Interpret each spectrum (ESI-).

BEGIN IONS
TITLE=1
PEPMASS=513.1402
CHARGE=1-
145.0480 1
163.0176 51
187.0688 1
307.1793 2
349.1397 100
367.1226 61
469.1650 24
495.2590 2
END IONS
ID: Composition C26H25O11-; not identified further. This scan alone may not settle the call. Much of the strong signal is not assigned to this ion. Elutes at 59.8 min. Energy setting: 35.

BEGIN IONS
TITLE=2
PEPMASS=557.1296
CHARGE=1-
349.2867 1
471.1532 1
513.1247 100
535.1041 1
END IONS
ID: Best ion formula, uncertain: C27H25O13-. This scan alone may not settle the call. Much of the strong signal is not assigned to this ion. Elutes at 60.1 min. Energy setting: 35.

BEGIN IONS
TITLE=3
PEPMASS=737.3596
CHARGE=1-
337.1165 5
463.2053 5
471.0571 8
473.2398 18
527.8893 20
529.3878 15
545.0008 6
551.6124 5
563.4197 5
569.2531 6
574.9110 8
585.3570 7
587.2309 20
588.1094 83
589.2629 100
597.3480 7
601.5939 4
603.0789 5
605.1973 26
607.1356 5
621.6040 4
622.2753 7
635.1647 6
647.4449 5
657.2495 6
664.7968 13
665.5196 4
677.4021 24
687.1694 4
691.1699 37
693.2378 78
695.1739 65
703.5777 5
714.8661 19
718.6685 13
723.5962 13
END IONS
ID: Best ion formula, uncertain: C34H57O17-. Much of the strong signal is not assigned to this ion. Elutes at 60.1 min. Energy setting: 35.

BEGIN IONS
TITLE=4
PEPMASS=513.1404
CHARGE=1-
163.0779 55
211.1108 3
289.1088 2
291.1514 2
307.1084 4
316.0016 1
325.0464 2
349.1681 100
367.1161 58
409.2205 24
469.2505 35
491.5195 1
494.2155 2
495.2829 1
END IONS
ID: Composition C26H25O11-; not identified further. This scan alone may not settle the call. Much of the strong signal is not assigned to this ion. Elutes at 60.2 min. Energy setting: 35.

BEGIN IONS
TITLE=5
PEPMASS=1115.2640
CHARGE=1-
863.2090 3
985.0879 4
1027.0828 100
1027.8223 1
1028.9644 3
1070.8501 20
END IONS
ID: Best ion formula, uncertain: C54H51O26-. Another ion of the same compound would help confirm this. Much of the strong signal is not assigned to this ion. Elutes at 60.2 min. Energy setting: 35.

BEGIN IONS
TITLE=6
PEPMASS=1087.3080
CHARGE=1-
309.3715 4
319.0942 4
324.9886 13 C5H9O16-
327.2123 2
367.1933 3
399.3067 3
451.3917 7
453.1792 16
469.1972 19 C37H25-
471.3251 8 C33H43O2-
615.0674 12 C20H23O22-
616.9684 16
635.2741 24
658.9129 5
659.5330 3
699.0396 5
717.2043 83 C34H37O17-
737.1942 3
759.1156 2
761.1041 100 C29H29O24-
779.2449 31
820.7095 11
821.4775 3
861.0618 5
904.9642 4
923.1544 88 C42H35O24-
925.1256 12
941.3406 4
943.1877 27
957.4535 4
958.1113 4
985.2329 16
1042.6104 13
1064.9862 3
1068.2385 7
1069.2192 40
END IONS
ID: Best ion formula, uncertain: C54H55O24-. Elutes at 60.4 min. Energy setting: 35.

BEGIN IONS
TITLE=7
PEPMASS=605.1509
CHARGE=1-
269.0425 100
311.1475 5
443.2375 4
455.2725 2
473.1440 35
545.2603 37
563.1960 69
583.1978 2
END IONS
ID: Composition C28H29O15-; not identified further. This scan alone may not settle the call. Much of the strong signal is not assigned to this ion. Elutes at 60.7 min. Energy setting: 35.

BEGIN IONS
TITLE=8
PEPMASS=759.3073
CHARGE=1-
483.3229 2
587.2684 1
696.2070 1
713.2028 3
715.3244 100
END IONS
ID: Tentative formulas, best first: C39H53O11P2- 0.32; C28H56O21P- 0.20. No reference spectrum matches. Elutes at 60.8 min. Energy setting: 35.

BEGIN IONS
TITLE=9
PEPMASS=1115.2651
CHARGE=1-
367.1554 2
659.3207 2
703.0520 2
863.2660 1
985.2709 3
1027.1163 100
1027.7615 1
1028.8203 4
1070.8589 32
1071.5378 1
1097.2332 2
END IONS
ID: Best ion formula, uncertain: C54H51O26-. Another ion of the same compound would help confirm this. Much of the strong signal is not assigned to this ion. Elutes at 61.2 min. Energy setting: 35.

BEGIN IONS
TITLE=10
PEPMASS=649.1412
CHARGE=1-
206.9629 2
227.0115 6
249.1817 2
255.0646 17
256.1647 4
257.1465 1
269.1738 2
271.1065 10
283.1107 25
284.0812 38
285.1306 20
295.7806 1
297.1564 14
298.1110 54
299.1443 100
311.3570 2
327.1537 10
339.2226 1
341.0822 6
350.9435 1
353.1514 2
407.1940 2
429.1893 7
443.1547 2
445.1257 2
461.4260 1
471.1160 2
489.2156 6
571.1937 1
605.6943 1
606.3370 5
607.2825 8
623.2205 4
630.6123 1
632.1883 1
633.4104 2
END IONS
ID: Tentative formulas, best first: C33H30ClN2O8S- 0.12. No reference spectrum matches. Elutes at 61.2 min. Energy setting: 35.

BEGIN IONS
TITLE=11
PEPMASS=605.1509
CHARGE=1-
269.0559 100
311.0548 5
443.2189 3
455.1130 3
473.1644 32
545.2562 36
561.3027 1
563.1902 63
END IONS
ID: Best ion formula, uncertain: C28H29O15-. This scan alone may not settle the call. Much of the strong signal is not assigned to this ion. Elutes at 61.3 min. Energy setting: 35.

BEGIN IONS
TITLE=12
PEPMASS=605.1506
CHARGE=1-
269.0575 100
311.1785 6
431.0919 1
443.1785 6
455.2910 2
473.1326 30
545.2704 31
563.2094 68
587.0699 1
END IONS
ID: Composition C28H29O15-; not identified further. This scan alone may not settle the call. Much of the strong signal is not assigned to this ion. Elutes at 61.7 min. Energy setting: 35.

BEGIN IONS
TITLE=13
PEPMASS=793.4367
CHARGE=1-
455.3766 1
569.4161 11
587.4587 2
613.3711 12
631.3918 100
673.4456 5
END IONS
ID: Composition C42H65O14-; not identified further. This scan alone may not settle the call. Elutes at 61.7 min. Energy setting: 35.

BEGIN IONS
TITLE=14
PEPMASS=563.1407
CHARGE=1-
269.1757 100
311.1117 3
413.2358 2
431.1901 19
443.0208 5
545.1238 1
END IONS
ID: Composition C26H27O14-; not identified further. This scan alone may not settle the call. Elutes at 62.0 min. Energy setting: 35.

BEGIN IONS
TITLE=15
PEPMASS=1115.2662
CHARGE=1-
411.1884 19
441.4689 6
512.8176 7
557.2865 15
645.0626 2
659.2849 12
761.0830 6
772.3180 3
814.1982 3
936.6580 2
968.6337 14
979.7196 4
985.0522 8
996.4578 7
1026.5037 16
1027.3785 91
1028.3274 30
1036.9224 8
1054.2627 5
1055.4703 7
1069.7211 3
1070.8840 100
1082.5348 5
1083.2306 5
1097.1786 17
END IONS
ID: Best ion formula, uncertain: C54H51O26-. Another ion of the same compound would help confirm this. Much of the strong signal is not assigned to this ion. Elutes at 62.1 min. Energy setting: 35.

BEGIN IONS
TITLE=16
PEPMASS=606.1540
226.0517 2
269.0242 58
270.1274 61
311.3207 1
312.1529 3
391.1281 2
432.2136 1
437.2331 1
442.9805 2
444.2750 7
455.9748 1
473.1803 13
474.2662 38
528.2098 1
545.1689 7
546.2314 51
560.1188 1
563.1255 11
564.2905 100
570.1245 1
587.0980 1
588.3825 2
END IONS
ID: Composition C28H29O15-; not identified further. The selected precursor is its M+1 isotope peak. Elutes at 62.2 min. Energy setting: 35.

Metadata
Listed for the study as a whole: Petroselinum crispum, blank sample
Instrument: LTQ-FT (Thermo Fisher Scientific)
Run details: organism: Petroselinum crispum; treatment: greenhouse grown, 34S labeled; cultivar: Paramount
Title: LC-MS analysis of parsley
